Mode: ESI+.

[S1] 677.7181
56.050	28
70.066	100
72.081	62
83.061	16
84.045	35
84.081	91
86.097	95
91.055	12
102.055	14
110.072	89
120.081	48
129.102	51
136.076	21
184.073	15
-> By mass alone: 120.081 C8H10N+, 110.072 C5H8N3+, 86.097 C5H12N+, 84.081 C5H10N+, 84.045 C4H6NO+, 72.081 C4H10N+, 70.066 C4H8N+, 56.050 C3H6N+. Often a marker: 120.081 (phenylalanine immonium), 110.072 (histidine immonium), 84.081 (lysine or pipecolate immonium); isomers are possible. Retention time: 5.8 min.

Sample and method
Organism or sample type: Golden Syrian hamster
Mass spectrometer: Q Exactive Plus
Health: infected with Leishmania donovani
Material: spleen
Treatment: antibiotics
Method: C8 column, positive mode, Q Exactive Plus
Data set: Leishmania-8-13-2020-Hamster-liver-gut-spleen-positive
